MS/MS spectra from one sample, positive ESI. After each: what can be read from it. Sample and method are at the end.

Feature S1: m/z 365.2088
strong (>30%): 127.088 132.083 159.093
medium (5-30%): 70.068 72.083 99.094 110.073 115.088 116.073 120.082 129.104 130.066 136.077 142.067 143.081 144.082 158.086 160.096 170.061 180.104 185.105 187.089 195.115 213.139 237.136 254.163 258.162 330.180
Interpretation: By mass alone: 144.082 C10H10N+, 143.081 C6H11N2O2+, 130.066 C9H8N+, 127.088 C6H11N2O+. Possible markers: 130.066 (indole methylene). Retention 3.3 min.

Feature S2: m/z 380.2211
strong (>30%): 86.098 120.082 136.077
medium (5-30%): 70.068 84.084 91.056 [C7H7+] 110.073 [C5H8N3+] 115.088 [C5H11N2O+] 121.085 126.057 127.086 [C6H11N2O+] 129.104 130.062 [C4H8N3O2+] 156.077 [C6H10N3O2+] 169.137 175.088 [C10H11N2O+] 183.151 187.109 [C8H15N2O3+] 197.130 [C10H17N2O2+] 233.165 [C14H21N2O+] 235.147 242.095 249.127 253.131 264.138 [C18H18NO+] 282.147 345.724
weak (<5%): 84.046
Interpretation: C19H30N3O5+; most likely C19H29N3O5 as [M+H]+. No structure assigned. A better scan would help confirm this. Retention 3.1 min.
Chance of each structure for C19H29N3O5 [M+H]+: Ile-Phe-Thr, CCC(C)C(N)C(=O)NC(Cc1ccccc1)C(=O)NC(C(=O)O)C(C)O: 16%; Leu-Phe-Thr, CC(C)CC(N)C(=O)NC(Cc1ccccc1)C(=O)NC(C(=O)O)C(C)O: 14%; other: 70%

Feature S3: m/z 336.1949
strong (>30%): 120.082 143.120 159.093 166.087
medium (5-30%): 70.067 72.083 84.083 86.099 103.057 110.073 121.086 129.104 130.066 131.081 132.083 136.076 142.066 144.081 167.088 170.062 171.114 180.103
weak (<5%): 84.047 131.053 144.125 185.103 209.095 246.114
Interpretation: Best ion formula, uncertain: C17H26N3O4+. A better scan would help confirm this. Some main peaks are unassigned, so the spectrum may be mixed. Retention 3.3 min.

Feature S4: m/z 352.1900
strong (>30%): 120.082 159.114 [C7H15N2O2+]
medium (5-30%): 72.083 86.098 [C5H12N+] 110.073 114.093 121.085 129.104 136.076 160.117 166.088 [C9H12NO2+] 221.129 [C12H17N2O2+] 235.111 264.124 [C14H18NO4+ loss of C3H8N2O] 320.152 338.161
weak (<5%): 84.046 84.083 91.057 103.057 130.065 [C9H8N+] 132.082 144.082 [C10H10N+] 170.094 176.109 187.109 196.099 246.114 [C14H16NO3+]
Interpretation: [M+H]+ of C17H25N3O5; a weak lead is Ser-Val-Phe, CC(C)C(NC(=O)C(N)CO)C(=O)NC(Cc1ccccc1)C(=O)O or something close to it. Retention 3.2 min.
Chance of each structure for C17H25N3O5 [M+H]+: Ser-Val-Phe, CC(C)C(NC(=O)C(N)CO)C(=O)NC(Cc1ccccc1)C(=O)O: 52%; other: 48%

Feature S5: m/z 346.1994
strong (>30%): 142.087 [C7H12NO2+] 187.109 [C8H15N2O3+]
medium (5-30%): 72.082 86.098 127.087 [C6H11N2O+] 134.082 [C5H12NO3+] 169.098 [C8H13N2O2+] 185.167 [C10H21N2O+] 188.112 215.139 [C10H19N2O3+]
weak (<5%): 88.040 110.072 [C5H8N3+] 116.072 [C5H10NO2+] 128.071 129.102 136.077 141.103 143.091 144.066 152.070 170.082 [C8H12NO3+] 188.072
Interpretation: [M+H]+ of C15H27N3O6; a weak lead is Asp-Val-Leu, CC(C)CC(NC(=O)C(NC(=O)C(N)CC(=O)O)C(C)C)C(=O)O or something close to it. Retention 2.9 min.
Chance of each structure for C15H27N3O6 [M+H]+: Asp-Val-Leu, CC(C)CC(NC(=O)C(NC(=O)C(N)CC(=O)O)C(C)C)C(=O)O: 17%; Asp-Val-Ile, CCC(C)C(NC(=O)C(NC(=O)C(N)CC(=O)O)C(C)C)C(=O)O: 8%; other: 75%

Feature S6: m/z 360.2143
strong (>30%): 72.083 86.098 148.061 [C5H10NO4+] 185.165 [C10H21N2O+]
medium (5-30%): 102.056 [C4H8NO2+] 162.077 [C6H12NO4+] 163.039 [C9H7O3+] 171.149 [C9H19N2O+] 186.170 197.129 [C10H17N2O2+] 213.160 [C11H21N2O2+] 215.139 [C10H19N2O3+] 247.129 [C10H19N2O5+]
weak (<5%): 84.044 [C4H6NO+] 88.041 116.070 120.081 129.102 164.042 181.049 261.148
Interpretation: [M+H]+ of C16H29N3O6; a weak lead is Ile-Val-Glu, CCC(C)C(N)C(=O)NC(C(=O)NC(CCC(=O)O)C(=O)O)C(C)C or something close to it. Retention 2.7 min.
Chance of each structure for C16H29N3O6 [M+H]+: Leu-Val-Glu, CC(C)CC(N)C(=O)NC(C(=O)NC(CCC(=O)O)C(=O)O)C(C)C: 18%; Ile-Val-Glu, CCC(C)C(N)C(=O)NC(C(=O)NC(CCC(=O)O)C(=O)O)C(C)C: 9%; Val-Leu-Glu, CC(C)CC(NC(=O)C(N)C(C)C)C(=O)NC(CCC(=O)O)C(=O)O: 4%; other: 69%

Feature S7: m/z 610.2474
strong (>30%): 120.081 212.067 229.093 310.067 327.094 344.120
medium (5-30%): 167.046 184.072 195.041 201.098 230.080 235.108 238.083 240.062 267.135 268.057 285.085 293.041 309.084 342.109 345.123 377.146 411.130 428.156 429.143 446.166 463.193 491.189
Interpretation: Not annotated. Retention 2.6 min.

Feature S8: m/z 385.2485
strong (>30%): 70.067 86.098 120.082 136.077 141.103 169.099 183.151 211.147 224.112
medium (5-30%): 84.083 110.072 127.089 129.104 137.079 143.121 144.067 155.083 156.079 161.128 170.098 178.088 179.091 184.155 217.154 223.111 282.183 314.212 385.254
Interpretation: By mass alone: 170.098 C12H12N+, 144.067 C6H10NO3+, 141.103 C7H13N2O+. Retention 3.2 min.

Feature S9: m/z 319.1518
strong (>30%): 187.145 231.077 [C12H11N2O3+ loss of C2H8N4] 259.119 [C13H15N4O2+ loss of CH4N2O] 277.130 [C13H17N4O3+ loss of CH2N2] 284.116 [C14H14N5O2+ loss of H2O + NH3]
medium (5-30%): 86.098 [C5H12N+] 101.072 132.044 [C8H6NO+] 140.080 142.123 [C8H16NO+] 143.120 150.053 187.088 [C11H11N2O+] 188.148 232.081 233.140 [C12H17N4O+ loss of C2H2N2O2] 260.121 278.132 302.125 [C14H16N5O3+ loss of NH3] 319.152 [C14H19N6O3+ (precursor)]
weak (<5%): 111.057 113.071 132.082 151.061 230.090 257.105 [C13H13N4O2+ loss of CH6N2O] 285.116 303.131
Interpretation: Best ion formula, uncertain: C14H19N6O3+. A better scan would help confirm this. Retention 2.0 min.

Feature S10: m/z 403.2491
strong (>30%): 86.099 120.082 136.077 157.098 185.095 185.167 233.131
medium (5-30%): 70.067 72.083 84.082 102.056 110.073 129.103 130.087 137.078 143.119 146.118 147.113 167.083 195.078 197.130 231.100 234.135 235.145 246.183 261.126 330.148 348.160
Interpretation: By mass alone: 147.113 C6H15N2O2+, 143.119 C7H15N2O+, 130.087 C6H12NO2+, 102.056 C4H8NO2+. Retention 3.3 min.

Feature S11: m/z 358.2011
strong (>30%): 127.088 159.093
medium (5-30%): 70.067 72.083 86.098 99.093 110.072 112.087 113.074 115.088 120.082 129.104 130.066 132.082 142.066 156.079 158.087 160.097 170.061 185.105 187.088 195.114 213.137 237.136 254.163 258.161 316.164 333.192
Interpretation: By mass alone: 142.066 C10H8N+, 132.082 C9H10N+, 130.066 C9H8N+, 127.088 C6H11N2O+, 99.093 C5H11N2+. Retention 3.0 min.

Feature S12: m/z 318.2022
strong (>30%): 86.098 142.123 [C8H16NO+] 171.149 [C9H19N2O+] 187.144 [C9H19N2O2+] 205.118 [C8H17N2O4+] 277.131
medium (5-30%): 72.083 74.062 101.071 [C4H9N2O+] 104.071 [C4H10NO2+] 110.071 [C5H8N3+] 120.081 129.102 132.043 143.119 [C7H15N2O+] 145.097 [C6H13N2O2+] 152.108 [C9H14NO+] 156.078 [C6H10N3O2+] 173.092 187.110 [C8H15N2O3+] 188.149 215.138 217.155 [C10H21N2O3+] 231.077 259.119 278.131 284.114 302.125
Interpretation: Best ion formula, uncertain: C14H28N3O5+. Retention 2.0 min.

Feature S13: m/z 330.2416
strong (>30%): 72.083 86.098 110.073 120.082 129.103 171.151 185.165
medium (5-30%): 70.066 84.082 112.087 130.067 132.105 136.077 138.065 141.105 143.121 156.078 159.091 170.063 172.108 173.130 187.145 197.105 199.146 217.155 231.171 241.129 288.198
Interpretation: C16H32N3O4+; most likely C16H31N3O4 as [M+H]+. No structure assigned. Retention 3.3 min.

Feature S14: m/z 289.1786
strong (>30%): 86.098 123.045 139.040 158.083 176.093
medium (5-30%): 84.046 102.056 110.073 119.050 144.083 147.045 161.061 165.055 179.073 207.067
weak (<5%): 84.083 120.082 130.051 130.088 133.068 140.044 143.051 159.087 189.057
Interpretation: Losses from the precursor: C8H13NO5 to 86.098. By mass alone: 139.040 C7H7O3+, 123.045 C7H7O2+, 102.056 C4H8NO2+. Retention 3.1 min.

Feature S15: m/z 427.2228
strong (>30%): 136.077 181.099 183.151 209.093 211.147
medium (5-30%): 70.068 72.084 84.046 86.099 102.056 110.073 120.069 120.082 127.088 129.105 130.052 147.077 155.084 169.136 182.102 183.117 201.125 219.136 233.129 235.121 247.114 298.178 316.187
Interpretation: By mass alone: 147.077 C5H11N2O3+, 102.056 C4H8NO2+. Retention 3.1 min.

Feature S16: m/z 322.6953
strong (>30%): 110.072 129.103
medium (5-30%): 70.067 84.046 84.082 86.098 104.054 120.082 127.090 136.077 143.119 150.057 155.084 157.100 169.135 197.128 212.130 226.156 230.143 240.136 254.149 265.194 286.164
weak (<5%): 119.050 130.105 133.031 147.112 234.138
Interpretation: By mass alone: 84.082 C5H10N+. Possible markers: 84.082 (lysine or pipecolate immonium). Retention 2.9 min.

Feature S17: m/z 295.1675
strong (>30%): 136.077 137.061 [C8H9O2+] 179.071 [C10H11O3+]
medium (5-30%): 72.083 119.051 147.045 [C9H7O2+] 196.098 [C10H14NO3+ loss of C5H9NO]
weak (<5%): 91.056 138.065 180.075
Interpretation: [M+H]+ of C15H22N2O4; a weak lead is COC(=O)C(Cc1ccc(O)cc1)NC(=O)C(N)C(C)C or something close to it. Class: Carboxylic acids and derivatives. Retention 3.0 min.
Chance of each structure for C15H22N2O4 [M+H]+: COC(=O)C(Cc1ccc(O)cc1)NC(=O)C(N)C(C)C: 51%; other: 49%

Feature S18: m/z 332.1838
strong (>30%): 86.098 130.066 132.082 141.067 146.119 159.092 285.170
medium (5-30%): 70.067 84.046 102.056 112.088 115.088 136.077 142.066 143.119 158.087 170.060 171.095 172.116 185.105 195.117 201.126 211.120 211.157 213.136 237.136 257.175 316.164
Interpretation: By mass alone: 159.092 C10H11N2+, 143.119 C7H15N2O+, 130.066 C9H8N+, 115.088 C5H11N2O+. Possible markers: 159.092 (tryptophan immonium), 130.066 (indole methylene). Retention 3.0 min.

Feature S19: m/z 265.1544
strong (>30%): 72.082 120.081
medium (5-30%): 103.054 [C8H7+] 121.084 149.059 166.085
weak (<5%): 73.086 107.050 131.050 131.085
Interpretation: C14H21N2O3+; most likely C14H20N2O3 as [M+H]+. No structure assigned. Class: Carboxylic acids and derivatives. Retention 2.0 min.
Chance of each structure for C14H20N2O3 [M+H]+: Valylphenylalanine, CC(C)C(N)C(=O)NC(Cc1ccccc1)C(=O)O: 10%; other: 90%

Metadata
Source given for the study: food metagenome
Mass spectrometer: maXis
Extract: ethanol-water (19:1)
Material: Kiwi_fruit_raw
Setting: solid material, frozen
Method: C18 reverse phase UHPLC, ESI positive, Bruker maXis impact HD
Food category: food_source_plant
Title: GFOP - Food - Beverage - Data set 1
MassIVE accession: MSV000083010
